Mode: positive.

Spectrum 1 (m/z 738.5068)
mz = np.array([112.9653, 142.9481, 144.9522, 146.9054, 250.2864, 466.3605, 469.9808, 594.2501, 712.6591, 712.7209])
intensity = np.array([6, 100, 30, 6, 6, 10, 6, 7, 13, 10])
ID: Ion formula probably C41H73NO8P+. Some main peaks are unassigned, so the spectrum may be mixed. Retention 971 s.

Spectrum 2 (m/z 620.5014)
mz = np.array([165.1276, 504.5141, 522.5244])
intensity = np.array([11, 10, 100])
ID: A weak lead: CerP 34:0;O2, C34H70NO6P, [M+H]+. Estimated probability 0.65. Retention 941 s.
Assigned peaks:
- 165.1276 C11H17O+
- 522.5244 C34H68NO2+

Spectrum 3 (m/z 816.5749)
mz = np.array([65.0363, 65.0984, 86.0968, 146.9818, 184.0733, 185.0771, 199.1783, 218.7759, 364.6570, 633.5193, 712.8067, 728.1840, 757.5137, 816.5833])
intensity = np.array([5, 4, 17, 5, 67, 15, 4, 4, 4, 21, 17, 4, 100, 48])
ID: Ion formula probably C44H83NO10P+. Retention 973 s.

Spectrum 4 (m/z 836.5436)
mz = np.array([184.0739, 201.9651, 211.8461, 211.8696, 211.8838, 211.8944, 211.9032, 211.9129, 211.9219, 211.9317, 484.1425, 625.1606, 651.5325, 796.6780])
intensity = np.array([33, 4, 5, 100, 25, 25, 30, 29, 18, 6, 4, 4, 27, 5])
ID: Ion formula probably C46H79NO10P+. This spectrum alone may not be enough to confirm it. Some main peaks are unassigned, so the spectrum may be mixed. Retention 1043 s.

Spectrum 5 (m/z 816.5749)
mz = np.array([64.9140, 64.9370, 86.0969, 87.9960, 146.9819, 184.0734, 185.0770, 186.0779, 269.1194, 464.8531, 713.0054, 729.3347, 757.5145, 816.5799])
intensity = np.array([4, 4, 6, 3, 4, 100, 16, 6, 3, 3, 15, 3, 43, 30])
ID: A weak lead: PC 36:3;O2, C44H82NO10P, [M+H]+. Estimated probability 0.62. Retention 986 s.
Assigned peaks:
- 86.0969 C5H12N+
- 816.5799 C44H83NO10P+ precursor

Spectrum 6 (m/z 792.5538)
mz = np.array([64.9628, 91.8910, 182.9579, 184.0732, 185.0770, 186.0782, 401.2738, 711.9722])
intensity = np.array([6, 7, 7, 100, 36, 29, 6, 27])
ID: Ion formula probably C45H79NO8P+. Class: Glycerophospholipids. A better scan would help confirm this. Estimated probability 0.88. Retention 984 s.

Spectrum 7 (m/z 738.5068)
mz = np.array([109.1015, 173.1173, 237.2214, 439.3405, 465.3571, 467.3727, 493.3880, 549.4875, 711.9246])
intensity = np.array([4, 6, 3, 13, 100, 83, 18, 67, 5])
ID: Candidate ion formulas, none certain: C41H73NO8P+ (82% of fragment height). The first would be C41H72NO8P as [M+H]+. If C41H73NO8P+: assigned ions: 549.4875 C35H65O4+, 493.3880 C30H53O5+, 467.3727 C28H51O5+, 465.3571 C28H49O5+, 173.1173 C9H17O3+, 109.1015 C8H13+. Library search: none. Retention 1034 s.

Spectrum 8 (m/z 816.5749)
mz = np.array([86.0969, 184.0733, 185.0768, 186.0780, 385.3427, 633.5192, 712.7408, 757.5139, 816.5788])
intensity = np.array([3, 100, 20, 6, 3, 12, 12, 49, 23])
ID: A weak lead: PC 36:3;O2, C44H82NO10P, [M+H]+. Estimated probability 0.63. Retention 979 s.

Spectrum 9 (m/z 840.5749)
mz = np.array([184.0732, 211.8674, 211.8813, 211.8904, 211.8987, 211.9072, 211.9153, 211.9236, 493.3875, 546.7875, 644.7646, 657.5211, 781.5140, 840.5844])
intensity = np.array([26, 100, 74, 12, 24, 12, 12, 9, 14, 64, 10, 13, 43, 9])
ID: Ion formula probably C46H83NO10P+. Some main peaks are unassigned, so the spectrum may be mixed. Retention 968 s.

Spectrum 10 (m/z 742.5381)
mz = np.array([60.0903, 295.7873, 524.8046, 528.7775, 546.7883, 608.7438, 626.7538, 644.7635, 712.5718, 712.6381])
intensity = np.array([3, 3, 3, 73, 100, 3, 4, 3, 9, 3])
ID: Ion formula probably C41H77NO8P+. This spectrum alone may not be enough to confirm it. Some main peaks are unassigned, so the spectrum may be mixed. Retention 1018 s.

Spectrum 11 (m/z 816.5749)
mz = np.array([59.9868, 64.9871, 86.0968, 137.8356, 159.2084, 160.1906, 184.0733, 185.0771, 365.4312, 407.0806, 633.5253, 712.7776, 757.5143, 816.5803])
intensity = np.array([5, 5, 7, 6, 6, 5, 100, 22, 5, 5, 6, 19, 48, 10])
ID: A weak lead: PC 36:3;O2, C44H82NO10P, [M+H]+. Estimated probability 0.62. Retention 989 s.
Assigned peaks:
- 64.9871 HO4+
- 86.0968 C5H12N+
- 633.5253 C43H69O3+
- 816.5803 C44H83NO10P+ precursor

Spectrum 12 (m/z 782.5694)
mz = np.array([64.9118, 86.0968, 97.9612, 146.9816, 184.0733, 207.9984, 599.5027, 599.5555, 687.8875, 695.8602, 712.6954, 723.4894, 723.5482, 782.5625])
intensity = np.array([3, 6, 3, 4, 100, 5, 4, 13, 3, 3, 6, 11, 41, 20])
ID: Ion C44H81NO8P+, likely [M+H]+ of C44H80NO8P; structure open. Class: Glycerophospholipids. Estimated probability 0.88. Retention 968 s.
Assigned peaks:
- 86.0968 C5H12N+
- 599.5027 C39H67O4+
- 782.5625 C44H81NO8P+ precursor

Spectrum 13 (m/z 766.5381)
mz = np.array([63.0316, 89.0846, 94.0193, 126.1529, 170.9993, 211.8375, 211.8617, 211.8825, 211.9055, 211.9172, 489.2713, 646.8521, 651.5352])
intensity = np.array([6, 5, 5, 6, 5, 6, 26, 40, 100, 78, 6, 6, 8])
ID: Ion formula probably C43H77NO8P+. Some main peaks are unassigned, so the spectrum may be mixed. Retention 1027 s.

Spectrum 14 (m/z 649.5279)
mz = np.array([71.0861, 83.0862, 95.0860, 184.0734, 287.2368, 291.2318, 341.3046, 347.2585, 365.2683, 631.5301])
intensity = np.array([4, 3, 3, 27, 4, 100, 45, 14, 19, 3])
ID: Candidate ion formulas, none certain: C35H74N2O6P+ (77% of fragment height). The first would be C35H73N2O6P as [M+H]+. If C35H74N2O6P+: fragment formulas: 347.2585 C22H35O3+, 341.3046 C21H41O3+, 291.2318 C19H31O2+. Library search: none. Retention 1042 s.

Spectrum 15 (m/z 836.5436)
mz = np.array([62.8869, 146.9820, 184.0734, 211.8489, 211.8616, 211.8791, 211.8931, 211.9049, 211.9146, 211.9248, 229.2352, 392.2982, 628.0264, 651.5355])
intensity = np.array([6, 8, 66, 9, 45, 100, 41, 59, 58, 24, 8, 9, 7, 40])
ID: Ion formula C46H79NO10P+; adduct and structure open. Some main peaks are unassigned, so the spectrum may be mixed. Retention 990 s.

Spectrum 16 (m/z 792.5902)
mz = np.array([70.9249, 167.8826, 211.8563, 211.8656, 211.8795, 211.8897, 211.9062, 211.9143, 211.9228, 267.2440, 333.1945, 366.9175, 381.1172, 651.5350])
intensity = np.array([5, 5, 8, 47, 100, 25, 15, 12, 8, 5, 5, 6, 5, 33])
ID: Ion formula probably C46H83NO7P+. Some main peaks are unassigned, so the spectrum may be mixed. Retention 969 s.

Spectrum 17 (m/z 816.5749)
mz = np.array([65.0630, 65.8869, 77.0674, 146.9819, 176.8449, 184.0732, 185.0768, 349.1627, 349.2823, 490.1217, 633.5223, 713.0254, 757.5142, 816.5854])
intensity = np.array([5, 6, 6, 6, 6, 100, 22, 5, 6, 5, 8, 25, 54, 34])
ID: A weak lead: PC 36:3;O2, C44H82NO10P, [M+H]+. Retention 995 s.

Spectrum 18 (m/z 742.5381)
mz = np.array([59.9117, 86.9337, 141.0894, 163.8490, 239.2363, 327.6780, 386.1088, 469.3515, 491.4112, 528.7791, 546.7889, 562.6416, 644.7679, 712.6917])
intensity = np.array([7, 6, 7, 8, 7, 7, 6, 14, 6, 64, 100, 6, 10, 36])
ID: Ion formula probably C41H77NO8P+. A better scan would help confirm this. Some main peaks are unassigned, so the spectrum may be mixed. Retention 1038 s.

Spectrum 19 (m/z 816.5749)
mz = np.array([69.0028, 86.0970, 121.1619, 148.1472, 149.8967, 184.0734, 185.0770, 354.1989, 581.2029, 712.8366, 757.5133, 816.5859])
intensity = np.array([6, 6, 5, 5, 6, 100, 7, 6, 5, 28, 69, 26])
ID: A weak lead: PC 36:3;O2, C44H82NO10P, [M+H]+. Estimated probability 0.61. Retention 992 s.
Assigned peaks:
- 86.0970 C5H12N+

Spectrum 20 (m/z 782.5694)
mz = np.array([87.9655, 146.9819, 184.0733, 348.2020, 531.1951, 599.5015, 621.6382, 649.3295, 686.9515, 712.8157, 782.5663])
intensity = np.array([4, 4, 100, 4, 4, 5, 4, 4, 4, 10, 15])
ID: Ion C44H81NO8P+, likely [M+H]+ of C44H80NO8P; structure open. Class: Glycerophospholipids. Estimated probability 0.92. Retention 1001 s.

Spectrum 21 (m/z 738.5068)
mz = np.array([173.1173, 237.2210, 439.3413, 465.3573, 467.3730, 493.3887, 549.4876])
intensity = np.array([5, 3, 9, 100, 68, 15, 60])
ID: Candidate ion formulas, none certain: C41H73NO8P+ (97% of fragment height). The first would be C41H72NO8P as [M+H]+. If C41H73NO8P+: fragment formulas: 549.4876 C35H65O4+, 493.3887 C30H53O5+, 467.3730 C28H51O5+, 465.3573 C28H49O5+, 439.3413 C26H47O5+, 173.1173 C9H17O3+. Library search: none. Retention 1040 s.

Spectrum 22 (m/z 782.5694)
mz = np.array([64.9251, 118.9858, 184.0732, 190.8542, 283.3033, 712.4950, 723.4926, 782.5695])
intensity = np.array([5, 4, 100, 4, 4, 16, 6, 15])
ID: Ion C44H81NO8P+, likely [M+H]+ of C44H80NO8P; structure open. Class: Glycerophospholipids. Estimated probability 0.87. Retention 1017 s.

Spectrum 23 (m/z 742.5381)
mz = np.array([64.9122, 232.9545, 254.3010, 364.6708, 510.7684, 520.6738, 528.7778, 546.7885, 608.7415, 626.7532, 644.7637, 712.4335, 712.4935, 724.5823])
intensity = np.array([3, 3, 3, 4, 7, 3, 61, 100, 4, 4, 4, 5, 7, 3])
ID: Ion formula probably C41H77NO8P+. This spectrum alone may not be enough to confirm it. Some main peaks are unassigned, so the spectrum may be mixed. Retention 952 s.

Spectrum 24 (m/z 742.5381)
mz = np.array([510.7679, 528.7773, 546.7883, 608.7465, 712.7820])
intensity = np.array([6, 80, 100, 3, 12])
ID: Ion formula probably C41H77NO8P+. This spectrum alone may not be enough to confirm it. Some main peaks are unassigned, so the spectrum may be mixed. Retention 1002 s.

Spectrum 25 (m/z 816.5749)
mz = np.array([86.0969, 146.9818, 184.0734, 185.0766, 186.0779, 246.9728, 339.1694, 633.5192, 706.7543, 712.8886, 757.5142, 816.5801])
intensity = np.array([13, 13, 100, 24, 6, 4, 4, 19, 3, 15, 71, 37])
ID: A weak lead: PC 36:3;O2, C44H82NO10P, [M+H]+. Retention 976 s.

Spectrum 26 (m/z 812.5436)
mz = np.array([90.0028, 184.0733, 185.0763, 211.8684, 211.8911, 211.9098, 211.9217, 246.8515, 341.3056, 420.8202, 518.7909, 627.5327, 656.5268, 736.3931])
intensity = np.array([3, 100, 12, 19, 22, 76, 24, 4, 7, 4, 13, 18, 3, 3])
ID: Ion C44H79NO10P+, likely [M+H]+ of C44H78NO10P; structure open. Some main peaks are unassigned, so the spectrum may be mixed. Retention 1015 s.

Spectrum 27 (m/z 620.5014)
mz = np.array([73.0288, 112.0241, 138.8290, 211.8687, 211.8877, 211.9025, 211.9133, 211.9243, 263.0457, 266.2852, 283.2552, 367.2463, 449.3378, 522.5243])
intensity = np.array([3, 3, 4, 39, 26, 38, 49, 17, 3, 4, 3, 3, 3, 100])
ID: Ion C34H71NO6P+, likely [M+H]+ of C34H70NO6P; structure open. Some main peaks are unassigned, so the spectrum may be mixed. Retention 954 s.

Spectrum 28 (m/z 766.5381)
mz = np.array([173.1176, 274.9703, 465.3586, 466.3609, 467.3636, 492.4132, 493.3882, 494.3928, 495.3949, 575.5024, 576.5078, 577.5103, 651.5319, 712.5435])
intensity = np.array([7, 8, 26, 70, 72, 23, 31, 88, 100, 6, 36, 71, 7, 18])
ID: Ion formula probably C43H77NO8P+. Retention 1043 s.

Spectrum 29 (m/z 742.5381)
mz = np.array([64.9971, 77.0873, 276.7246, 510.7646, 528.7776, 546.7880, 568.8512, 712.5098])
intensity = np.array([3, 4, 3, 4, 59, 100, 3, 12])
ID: Ion formula probably C41H77NO8P+. This spectrum alone may not be enough to confirm it. Some main peaks are unassigned, so the spectrum may be mixed. Retention 988 s.

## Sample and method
Source: Saccharomyces cerevisiae
MS platform: Q Exactive
Sample: method: LC-MS PRM, Q Exactive HF, C18 reverse phase; material: yeast lipid extract spiked with target lipid standards
Study: MetaboLights MTBLS1376 - GNPS LipidCreator workbench to probe the lipidomic landscape - Targeted lipidomics analysis of S. cerevisiae to determine true and false identification
Keywords: GNPS Metabolomics MetaboLights
MassIVE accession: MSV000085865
